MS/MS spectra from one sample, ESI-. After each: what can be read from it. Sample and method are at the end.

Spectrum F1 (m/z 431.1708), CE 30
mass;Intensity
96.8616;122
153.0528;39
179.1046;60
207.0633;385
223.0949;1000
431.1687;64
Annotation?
Tentatively Aspidin AB, CCCC(=O)c1c(O)c(CC2=C(O)C(C)(C)C(=O)C(C(C)=O)=C2O)c(O)c(C)c1OC or a related isomer (C23H28O8, [M-H]-). Estimated probability 0.51.
Peak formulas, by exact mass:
- 207.0633 C11H11O4-
- 223.0949 C12H15O4-
- 431.1687 C23H27O8- precursor
Structure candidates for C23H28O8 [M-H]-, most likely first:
- Aspidin AB, CCCC(=O)c1c(O)c(CC2=C(O)C(C)(C)C(=O)C(C(C)=O)=C2O)c(O)c(C)c1OC, p=0.10
- CCCC(=O)c1c(O)c(C)c(OC)c(CC2=C(O)C(C)(C)C(O)=C(C(C)=O)C2=O)c1O, p=0.08
- CCCC(=O)c1c(O)c(C)c(O)c(CC2=C(O)C(C)(C)C(=O)C(C(C)=O)=C2O)c1OC, p=0.05
- CCCC(=O)C1=C(O)C(CC2=C(O)C(C)(C)C(=O)C(C(C)=O)=C2O)=C(O)C(C)(C)C1=O, p=0.04
- not listed, p=0.73

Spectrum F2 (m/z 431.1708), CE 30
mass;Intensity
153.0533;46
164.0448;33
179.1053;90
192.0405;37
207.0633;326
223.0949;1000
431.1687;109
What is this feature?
Tentatively Aspidin AB, CCCC(=O)c1c(O)c(CC2=C(O)C(C)(C)C(=O)C(C(C)=O)=C2O)c(O)c(C)c1OC or a related isomer (C23H28O8, [M-H]-). Estimated probability 0.52.
Peak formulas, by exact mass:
- 153.0533 C8H9O3-
- 179.1053 C11H15O2-
- 207.0633 C11H11O4-
- 223.0949 C12H15O4-
- 431.1687 C23H27O8- precursor
Structure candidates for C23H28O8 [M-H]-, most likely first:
- Aspidin AB, CCCC(=O)c1c(O)c(CC2=C(O)C(C)(C)C(=O)C(C(C)=O)=C2O)c(O)c(C)c1OC, p=0.10
- CCCC(=O)c1c(O)c(C)c(OC)c(CC2=C(O)C(C)(C)C(O)=C(C(C)=O)C2=O)c1O, p=0.08
- CCCC(=O)c1c(O)c(C)c(O)c(CC2=C(O)C(C)(C)C(=O)C(C(C)=O)=C2O)c1OC, p=0.05
- CCCC(=O)C1=C(O)C(CC2=C(O)C(C)(C)C(=O)C(C(C)=O)=C2O)=C(O)C(C)(C)C1=O, p=0.04
- not listed, p=0.73

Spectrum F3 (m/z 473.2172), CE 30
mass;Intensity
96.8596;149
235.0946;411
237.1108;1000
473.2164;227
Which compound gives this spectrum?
Tentative composition C26H33O8-. Estimated probability 0.74.
Peak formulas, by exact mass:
- 235.0946 C13H15O4-
- 237.1108 C13H17O4-
- 473.2164 C26H33O8- precursor

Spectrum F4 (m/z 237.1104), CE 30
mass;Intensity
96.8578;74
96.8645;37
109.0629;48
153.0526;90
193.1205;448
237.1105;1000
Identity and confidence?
Tentative composition C13H17O4-. Estimated probability 0.85.
Peak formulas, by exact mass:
- 193.1205 C12H17O2-
- 237.1105 C13H17O4- precursor

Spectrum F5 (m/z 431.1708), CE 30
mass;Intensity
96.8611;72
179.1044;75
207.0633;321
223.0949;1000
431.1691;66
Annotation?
Tentatively Aspidin AB, CCCC(=O)c1c(O)c(CC2=C(O)C(C)(C)C(=O)C(C(C)=O)=C2O)c(O)c(C)c1OC or a related isomer (C23H28O8, [M-H]-). Estimated probability 0.51.
Peak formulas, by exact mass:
- 207.0633 C11H11O4-
- 223.0949 C12H15O4-
- 431.1691 C23H27O8- precursor
Structure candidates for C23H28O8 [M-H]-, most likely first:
- Aspidin AB, CCCC(=O)c1c(O)c(CC2=C(O)C(C)(C)C(=O)C(C(C)=O)=C2O)c(O)c(C)c1OC, p=0.10
- CCCC(=O)c1c(O)c(C)c(OC)c(CC2=C(O)C(C)(C)C(O)=C(C(C)=O)C2=O)c1O, p=0.08
- CCCC(=O)c1c(O)c(C)c(O)c(CC2=C(O)C(C)(C)C(=O)C(C(C)=O)=C2O)c1OC, p=0.05
- CCCC(=O)C1=C(O)C(CC2=C(O)C(C)(C)C(=O)C(C(C)=O)=C2O)=C(O)C(C)(C)C1=O, p=0.04
- not listed, p=0.73

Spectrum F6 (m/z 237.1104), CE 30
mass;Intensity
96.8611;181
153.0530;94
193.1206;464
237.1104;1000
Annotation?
Tentative composition C13H17O4-. Estimated probability 0.85.
Peak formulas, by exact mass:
- 153.0530 C8H9O3-
- 193.1206 C12H17O2-
- 237.1104 C13H17O4- precursor

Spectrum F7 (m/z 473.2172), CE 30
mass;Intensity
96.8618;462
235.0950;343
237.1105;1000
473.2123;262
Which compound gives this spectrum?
Tentative composition C26H33O8-. Estimated probability 0.74.
Peak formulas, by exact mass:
- 235.0950 C13H15O4-
- 237.1105 C13H17O4-
- 473.2123 C26H33O8- precursor

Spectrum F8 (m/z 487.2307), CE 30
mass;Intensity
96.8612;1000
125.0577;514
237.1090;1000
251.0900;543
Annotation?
Composition C27H35O8-; not identified further. A better scan would help confirm this. Much of the strong signal is not assigned to this ion.

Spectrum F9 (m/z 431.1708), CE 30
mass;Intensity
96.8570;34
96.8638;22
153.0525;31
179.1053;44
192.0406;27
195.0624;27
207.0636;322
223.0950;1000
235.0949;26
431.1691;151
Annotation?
Tentatively Aspidin AB, CCCC(=O)c1c(O)c(CC2=C(O)C(C)(C)C(=O)C(C(C)=O)=C2O)c(O)c(C)c1OC or a related isomer (C23H28O8, [M-H]-). Estimated probability 0.52.
Peak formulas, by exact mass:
- 179.1053 C11H15O2-
- 207.0636 C11H11O4-
- 223.0950 C12H15O4-
- 431.1691 C23H27O8- precursor
Structure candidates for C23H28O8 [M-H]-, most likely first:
- Aspidin AB, CCCC(=O)c1c(O)c(CC2=C(O)C(C)(C)C(=O)C(C(C)=O)=C2O)c(O)c(C)c1OC, p=0.10
- CCCC(=O)c1c(O)c(C)c(OC)c(CC2=C(O)C(C)(C)C(O)=C(C(C)=O)C2=O)c1O, p=0.08
- CCCC(=O)c1c(O)c(C)c(O)c(CC2=C(O)C(C)(C)C(=O)C(C(C)=O)=C2O)c1OC, p=0.05
- CCCC(=O)C1=C(O)C(CC2=C(O)C(C)(C)C(=O)C(C(C)=O)=C2O)=C(O)C(C)(C)C1=O, p=0.04
- not listed, p=0.73
